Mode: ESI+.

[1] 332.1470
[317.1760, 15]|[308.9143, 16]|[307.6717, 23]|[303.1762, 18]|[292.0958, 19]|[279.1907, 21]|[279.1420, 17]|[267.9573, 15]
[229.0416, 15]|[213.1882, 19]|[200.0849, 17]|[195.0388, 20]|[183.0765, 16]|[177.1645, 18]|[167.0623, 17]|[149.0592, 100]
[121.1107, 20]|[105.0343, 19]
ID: Best ion formula, uncertain: C18H22NO5+. A better scan would help confirm this. Much of the strong signal is not assigned to this ion. Retention time: 3.7 min.

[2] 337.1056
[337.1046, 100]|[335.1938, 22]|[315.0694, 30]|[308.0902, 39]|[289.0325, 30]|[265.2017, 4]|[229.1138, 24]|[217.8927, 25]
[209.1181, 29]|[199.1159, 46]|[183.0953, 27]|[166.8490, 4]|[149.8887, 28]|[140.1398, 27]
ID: Best ion formula, uncertain: C18H18NaO5+. Another ion of the same compound would help confirm this. Much of the strong signal is not assigned to this ion. Retention time: 3.8 min.

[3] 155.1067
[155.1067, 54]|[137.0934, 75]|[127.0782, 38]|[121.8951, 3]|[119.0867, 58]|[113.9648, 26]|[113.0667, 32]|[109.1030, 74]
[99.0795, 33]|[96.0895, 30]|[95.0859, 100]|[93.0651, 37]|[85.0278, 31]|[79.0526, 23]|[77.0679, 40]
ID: The ion is C9H15O2+. A better scan would help confirm this. Retention time: 3.9 min.

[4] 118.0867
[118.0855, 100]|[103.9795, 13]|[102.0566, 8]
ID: Best ion formula, uncertain: C5H12NO2+. A better scan would help confirm this. Retention time: 3.9 min.

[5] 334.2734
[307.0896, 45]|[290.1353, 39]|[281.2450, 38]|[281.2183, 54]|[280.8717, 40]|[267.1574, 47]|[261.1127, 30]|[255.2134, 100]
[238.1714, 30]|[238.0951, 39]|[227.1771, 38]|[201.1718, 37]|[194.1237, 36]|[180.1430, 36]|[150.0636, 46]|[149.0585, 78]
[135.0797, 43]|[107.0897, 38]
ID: Best ion formula, uncertain: C21H36NO2+. Much of the strong signal is not assigned to this ion. Retention time: 3.9 min.

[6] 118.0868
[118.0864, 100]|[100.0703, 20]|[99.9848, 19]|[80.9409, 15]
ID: The ion is C5H12NO2+. A better scan would help confirm this. Retention time: 4.0 min.

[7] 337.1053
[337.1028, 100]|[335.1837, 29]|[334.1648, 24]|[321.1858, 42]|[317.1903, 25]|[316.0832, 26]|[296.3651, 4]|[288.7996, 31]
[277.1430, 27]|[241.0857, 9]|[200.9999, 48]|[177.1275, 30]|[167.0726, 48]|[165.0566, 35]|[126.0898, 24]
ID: Best ion formula, uncertain: C18H18NaO5+. Another ion of the same compound would help confirm this. Much of the strong signal is not assigned to this ion. Retention time: 4.0 min.

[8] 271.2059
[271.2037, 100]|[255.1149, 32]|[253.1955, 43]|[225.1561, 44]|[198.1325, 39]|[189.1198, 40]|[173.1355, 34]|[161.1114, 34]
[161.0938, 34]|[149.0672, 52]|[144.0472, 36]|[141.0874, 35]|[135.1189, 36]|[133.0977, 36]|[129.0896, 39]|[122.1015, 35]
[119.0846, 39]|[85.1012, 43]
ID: The ion is C19H27O+. A better scan would help confirm this. Much of the strong signal is not assigned to this ion. Retention time: 4.1 min.

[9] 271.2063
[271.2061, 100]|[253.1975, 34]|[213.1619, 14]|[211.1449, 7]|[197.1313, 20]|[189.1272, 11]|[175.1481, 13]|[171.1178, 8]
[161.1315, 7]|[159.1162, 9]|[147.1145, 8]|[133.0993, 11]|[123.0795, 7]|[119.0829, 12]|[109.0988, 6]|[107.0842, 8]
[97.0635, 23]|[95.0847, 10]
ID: The ion is C19H27O+. Retention time: 4.2 min.

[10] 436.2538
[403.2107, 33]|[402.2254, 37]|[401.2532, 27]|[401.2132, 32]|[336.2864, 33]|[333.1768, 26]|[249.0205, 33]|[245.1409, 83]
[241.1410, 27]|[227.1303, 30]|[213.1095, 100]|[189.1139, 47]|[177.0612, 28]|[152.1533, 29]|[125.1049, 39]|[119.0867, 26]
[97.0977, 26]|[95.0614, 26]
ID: The ion is C20H38NO9+. A better scan would help confirm this. Much of the strong signal is not assigned to this ion. Retention time: 4.2 min.

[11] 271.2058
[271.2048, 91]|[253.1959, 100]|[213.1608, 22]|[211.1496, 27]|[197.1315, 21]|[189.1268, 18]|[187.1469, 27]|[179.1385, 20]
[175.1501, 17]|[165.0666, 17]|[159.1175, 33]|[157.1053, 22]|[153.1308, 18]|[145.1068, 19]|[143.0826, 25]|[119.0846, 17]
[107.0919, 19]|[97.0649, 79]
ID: The ion is C19H27O+. Retention time: 4.2 min.

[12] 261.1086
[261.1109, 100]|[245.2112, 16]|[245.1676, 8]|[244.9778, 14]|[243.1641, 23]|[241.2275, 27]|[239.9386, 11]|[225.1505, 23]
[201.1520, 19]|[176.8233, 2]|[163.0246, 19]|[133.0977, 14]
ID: Best ion formula, uncertain: C13H18NaO4+. A better scan would help confirm this. Much of the strong signal is not assigned to this ion. Retention time: 4.2 min.

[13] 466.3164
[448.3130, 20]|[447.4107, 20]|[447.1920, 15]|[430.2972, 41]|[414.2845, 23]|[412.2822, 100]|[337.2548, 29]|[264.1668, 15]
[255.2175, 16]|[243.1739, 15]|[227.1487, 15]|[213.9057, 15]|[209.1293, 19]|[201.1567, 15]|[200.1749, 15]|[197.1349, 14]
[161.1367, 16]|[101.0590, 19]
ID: Likely glycocholic acid, CC(CCC(=O)NCC(=O)O)C1CCC2C3C(O)CC4CC(O)CCC4(C)C3CC(O)C12C or a close isomer (C26H43NO6, [M+H]+). Much of the strong signal is not assigned to this ion. Retention time: 4.4 min.

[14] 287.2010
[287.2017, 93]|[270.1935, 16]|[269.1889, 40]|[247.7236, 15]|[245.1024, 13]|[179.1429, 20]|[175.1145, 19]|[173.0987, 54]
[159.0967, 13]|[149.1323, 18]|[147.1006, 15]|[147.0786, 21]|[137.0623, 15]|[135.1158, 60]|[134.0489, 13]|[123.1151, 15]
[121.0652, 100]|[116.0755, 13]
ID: [M+H]+ of C19H26O2; best candidate, uncertain: Boldenone, CC12C=CC(=O)C=C1CCC1C2CCC2(C)C(O)CCC12. Much of the strong signal is not assigned to this ion. Retention time: 4.4 min.

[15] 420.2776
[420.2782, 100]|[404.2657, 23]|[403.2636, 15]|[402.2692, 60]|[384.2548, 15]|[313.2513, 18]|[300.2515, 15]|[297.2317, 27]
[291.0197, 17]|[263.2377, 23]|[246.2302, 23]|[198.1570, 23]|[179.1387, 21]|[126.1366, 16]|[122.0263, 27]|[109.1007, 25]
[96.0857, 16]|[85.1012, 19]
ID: Mass differences fit H2O to 402.2692, 2 H2O to 384.2548. Small ions: 85.1012 C6H13+. Retention time: 4.4 min.

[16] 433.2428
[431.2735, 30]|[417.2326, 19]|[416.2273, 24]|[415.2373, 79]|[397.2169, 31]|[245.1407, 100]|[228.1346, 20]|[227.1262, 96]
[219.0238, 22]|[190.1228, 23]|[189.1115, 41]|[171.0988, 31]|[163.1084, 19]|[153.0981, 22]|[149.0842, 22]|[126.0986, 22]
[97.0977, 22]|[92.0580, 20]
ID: Best ion formula, uncertain: C21H37O9+. Retention time: 4.5 min.

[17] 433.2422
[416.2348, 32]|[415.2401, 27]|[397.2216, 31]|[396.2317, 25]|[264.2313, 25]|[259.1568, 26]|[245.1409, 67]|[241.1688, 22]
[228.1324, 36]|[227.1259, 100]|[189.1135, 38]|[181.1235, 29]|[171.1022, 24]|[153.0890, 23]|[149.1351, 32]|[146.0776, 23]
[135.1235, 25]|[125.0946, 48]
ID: Best ion formula, uncertain: C21H37O9+. A better scan would help confirm this. Much of the strong signal is not assigned to this ion. Retention time: 4.5 min.

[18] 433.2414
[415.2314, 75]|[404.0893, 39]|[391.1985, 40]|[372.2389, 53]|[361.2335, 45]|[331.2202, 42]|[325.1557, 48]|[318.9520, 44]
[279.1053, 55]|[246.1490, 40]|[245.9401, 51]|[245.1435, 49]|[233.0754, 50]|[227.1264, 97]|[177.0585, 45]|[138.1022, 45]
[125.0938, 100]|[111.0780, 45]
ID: The ion is C21H37O9+. A better scan would help confirm this. Much of the strong signal is not assigned to this ion. Retention time: 4.5 min.

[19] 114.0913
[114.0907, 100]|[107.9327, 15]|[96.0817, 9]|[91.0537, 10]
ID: Likely formula C6H11NO ([M+H]+, ion C6H12NO+). Retention time: 4.5 min.

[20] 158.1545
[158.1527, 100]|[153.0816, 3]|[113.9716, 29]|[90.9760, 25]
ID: Best ion formula, uncertain: C9H20NO+. A better scan would help confirm this. Retention time: 4.5 min.

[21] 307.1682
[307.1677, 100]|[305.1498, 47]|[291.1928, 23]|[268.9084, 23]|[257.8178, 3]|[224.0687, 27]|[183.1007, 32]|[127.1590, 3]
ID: The ion is C19H24NaO2+. Another ion of the same compound would help confirm this. Retention time: 4.5 min.

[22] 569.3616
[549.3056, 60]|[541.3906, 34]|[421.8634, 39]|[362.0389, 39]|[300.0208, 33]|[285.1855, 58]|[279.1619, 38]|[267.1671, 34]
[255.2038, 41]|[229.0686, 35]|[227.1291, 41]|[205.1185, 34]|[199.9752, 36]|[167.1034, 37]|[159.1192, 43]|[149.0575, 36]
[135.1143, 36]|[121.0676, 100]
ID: The ion is C38H49O4+. A better scan would help confirm this. Much of the strong signal is not assigned to this ion. Retention time: 4.6 min.

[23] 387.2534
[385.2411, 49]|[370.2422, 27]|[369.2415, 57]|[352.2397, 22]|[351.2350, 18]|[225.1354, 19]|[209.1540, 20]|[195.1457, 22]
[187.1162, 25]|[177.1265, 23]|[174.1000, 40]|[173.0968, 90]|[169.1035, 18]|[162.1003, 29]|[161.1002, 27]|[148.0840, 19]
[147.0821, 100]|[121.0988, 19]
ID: Best ion formula, uncertain: C24H35O4+. Much of the strong signal is not assigned to this ion. Retention time: 4.8 min.

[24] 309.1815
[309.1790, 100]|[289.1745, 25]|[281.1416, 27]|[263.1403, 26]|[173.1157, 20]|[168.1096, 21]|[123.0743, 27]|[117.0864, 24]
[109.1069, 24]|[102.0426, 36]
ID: Best ion formula, uncertain: C19H26NaO2+. Another ion of the same compound would help confirm this. Retention time: 4.9 min.

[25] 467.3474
[451.3135, 17] = C25H43N2O5+ (CH4 lost)|[450.3172, 16] = C26H44NO5+ (NH3 lost)|[433.3163, 28]|[432.3077, 100] = C26H42NO4+ (H2O + NH3 lost)|[415.3012, 32]|[414.3561, 14]|[414.2999, 90] = C26H40NO3+ (2 H2O + NH3 lost)|[340.2690, 17]
[339.2599, 19]|[322.2697, 16]|[321.2549, 22]|[278.1685, 19]|[251.1774, 18]|[213.1650, 13] = C16H21+|[201.1600, 18] = C10H21N2O2+|[183.0712, 13]
[175.1502, 21]|[111.0844, 15]
ID: [M+NH4]+ of C26H43NO5; a weak lead is Glycohyodeoxycholic acid, CC(CCC(=O)NCC(=O)O)C1CCC2C3CC(O)C4CC(O)CCC4(C)C3CCC12C or something close to it. (p = 0.65). Retention time: 4.9 min.
Structure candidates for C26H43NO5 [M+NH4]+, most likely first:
  30% glycodeoxycholic acid, CC(CCC(=O)NCC(=O)O)C1CCC2C3CCC4CC(O)CCC4(C)C3CC(O)C12C
  30% Glycohyodeoxycholic acid, CC(CCC(=O)NCC(=O)O)C1CCC2C3CC(O)C4CC(O)CCC4(C)C3CCC12C
  40% something else

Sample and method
Organism: Homo sapiens
Acquired on: maXis
Clinical group: healthy
Treatment: personal products resumed
Material: skin swab, Armpit
Time: week 9
Method: C18 positive ESI, maXis Q-TOF
Data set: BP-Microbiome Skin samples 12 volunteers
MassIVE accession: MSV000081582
